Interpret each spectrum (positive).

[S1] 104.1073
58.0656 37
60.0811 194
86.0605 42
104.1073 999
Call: Tentatively Choline, C[N+](C)(C)CCO or a related isomer (C5H14NO, [M]+). Likely class: Organonitrogen compounds. (p = 0.61) The spectrum may be mixed. Retention time: 0.6 min. Collision energy 40.
Candidates for C5H14NO [M]+, with the chance of each: Choline, C[N+](C)(C)CCO, p=0.46 | something else, p=0.54

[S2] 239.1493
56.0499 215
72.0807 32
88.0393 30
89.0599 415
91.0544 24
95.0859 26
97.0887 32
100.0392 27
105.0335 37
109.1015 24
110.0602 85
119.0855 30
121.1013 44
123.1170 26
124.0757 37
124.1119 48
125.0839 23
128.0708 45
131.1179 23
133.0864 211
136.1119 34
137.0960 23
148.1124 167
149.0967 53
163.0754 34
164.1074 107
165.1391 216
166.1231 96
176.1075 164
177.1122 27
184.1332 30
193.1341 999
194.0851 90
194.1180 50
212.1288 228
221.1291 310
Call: Best ion formula, uncertain: C10H23O6+. This scan alone may not settle the call. Some main peaks are unassigned, so the spectrum may be mixed. The spectrum may be mixed. Retention time: 0.6 min. Collision energy 40.

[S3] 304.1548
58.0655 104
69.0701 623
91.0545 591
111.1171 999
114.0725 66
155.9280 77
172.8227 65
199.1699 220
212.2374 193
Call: Best ion formula, uncertain: C17H22NO4+. (p = 0.79) The spectrum may be mixed. Retention time: 0.6 min. Collision energy 40.

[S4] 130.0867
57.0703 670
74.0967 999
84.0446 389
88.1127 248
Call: Ion C6H12NO2+, likely [M+H]+ of C6H11NO2; structure open. (p = 0.85) The spectrum may be mixed. Retention time: 0.6 min. Collision energy 40.

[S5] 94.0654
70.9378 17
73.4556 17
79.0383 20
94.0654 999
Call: Best ion formula, uncertain: C6H8N+. May be an in-source fragment. Retention time: 0.7 min. Collision energy 40.

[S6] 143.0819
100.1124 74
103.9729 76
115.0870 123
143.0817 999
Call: Ion formula C6H11N2O2+; adduct and structure open. The spectrum may be mixed. Retention time: 0.7 min. Collision energy 40.

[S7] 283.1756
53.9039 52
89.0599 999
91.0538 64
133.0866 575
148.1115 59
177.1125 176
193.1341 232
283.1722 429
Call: Likely Hexaethylene glycol, OCCOCCOCCOCCOCCOCCO or a close isomer (C12H26O7, [M+H]+). Likely class: Organooxygen compounds. (p = 0.79). Retention time: 0.7 min. Collision energy 40.
Candidates for C12H26O7 [M+H]+, with the chance of each: Hexaethylene glycol, OCCOCCOCCOCCOCCOCCO, p=0.40 | something else, p=0.60

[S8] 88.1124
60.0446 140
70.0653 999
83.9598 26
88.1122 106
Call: Ion formula C5H14N+; adduct and structure open. The spectrum may be mixed. Retention time: 0.8 min. Collision energy 40.

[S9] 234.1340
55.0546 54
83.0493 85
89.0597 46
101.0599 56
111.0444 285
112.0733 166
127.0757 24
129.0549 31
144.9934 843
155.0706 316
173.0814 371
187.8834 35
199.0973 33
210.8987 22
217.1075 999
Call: Likely Lactone G (AA-DEG), O=C1CCCCC(=O)OCCOCCO1 or a close isomer (C10H16O5, [M+NH4]+). (p = 0.76). Retention time: 0.8 min. Collision energy 40.
Candidates for C10H16O5 [M+NH4]+, with the chance of each: Lactone G (AA-DEG), O=C1CCCCC(=O)OCCOCCO1, p=0.39 | 9,10-dimethyl-1,4,7-trioxacycloundecane-8,11-dione, CC1C(=O)OCCOCCOC(=O)C1C, p=0.03 | something else, p=0.58

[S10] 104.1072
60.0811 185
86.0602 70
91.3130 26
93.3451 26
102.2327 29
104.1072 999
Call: Likely Choline, C[N+](C)(C)CCO or a close isomer (C5H14NO, [M]+). Likely class: Organonitrogen compounds. (p = 0.83) The spectrum may be mixed. Retention time: 0.8 min. Collision energy 40.
Candidates for C5H14NO [M]+, with the chance of each: Choline, C[N+](C)(C)CCO, p=0.44 | something else, p=0.56

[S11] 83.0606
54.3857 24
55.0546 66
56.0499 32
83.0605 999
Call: Ion C4H7N2+, likely [M+H]+ of C4H6N2; structure open. Retention time: 0.8 min. Collision energy 40.

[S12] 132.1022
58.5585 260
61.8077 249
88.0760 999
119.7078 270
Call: Ion formula C6H14NO2+; adduct and structure open. This scan alone may not settle the call. (p = 0.97). Retention time: 0.8 min. Collision energy 40.

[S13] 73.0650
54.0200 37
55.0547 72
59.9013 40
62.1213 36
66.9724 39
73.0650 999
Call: Ion formula C4H9O+; adduct and structure open. May be an in-source fragment. Retention time: 0.8 min. Collision energy 40.

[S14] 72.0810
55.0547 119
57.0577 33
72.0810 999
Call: Ion formula C4H10N+; adduct and structure open. (p = 1.00). Retention time: 0.8 min. Collision energy 40.

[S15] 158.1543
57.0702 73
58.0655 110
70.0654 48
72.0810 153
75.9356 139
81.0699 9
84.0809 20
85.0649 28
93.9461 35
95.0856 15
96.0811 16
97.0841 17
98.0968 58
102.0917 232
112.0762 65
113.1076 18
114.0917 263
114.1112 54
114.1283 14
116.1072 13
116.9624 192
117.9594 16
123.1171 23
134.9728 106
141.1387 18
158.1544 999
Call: Ion C9H20NO+, likely [M+H]+ of C9H19NO; structure open. (p = 0.89). Retention time: 0.8 min. Collision energy 40.

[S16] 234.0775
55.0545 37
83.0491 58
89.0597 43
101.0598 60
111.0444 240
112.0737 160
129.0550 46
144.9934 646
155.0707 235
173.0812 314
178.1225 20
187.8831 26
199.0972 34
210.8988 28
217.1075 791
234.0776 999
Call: Ion C7H17NNaO4S+, likely [M+Na]+ of C7H17NO4S; structure open. The spectrum may be mixed. Retention time: 0.8 min. Collision energy 40.

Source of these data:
Mass spectrometer: Thermo Q Exactive HF-X Orbitrap
Preparation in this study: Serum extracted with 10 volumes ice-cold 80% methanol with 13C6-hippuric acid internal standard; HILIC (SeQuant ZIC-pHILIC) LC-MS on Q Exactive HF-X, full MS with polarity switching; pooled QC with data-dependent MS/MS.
Run type: pooled QC
Method: positive ion data-dependent MS/MS
This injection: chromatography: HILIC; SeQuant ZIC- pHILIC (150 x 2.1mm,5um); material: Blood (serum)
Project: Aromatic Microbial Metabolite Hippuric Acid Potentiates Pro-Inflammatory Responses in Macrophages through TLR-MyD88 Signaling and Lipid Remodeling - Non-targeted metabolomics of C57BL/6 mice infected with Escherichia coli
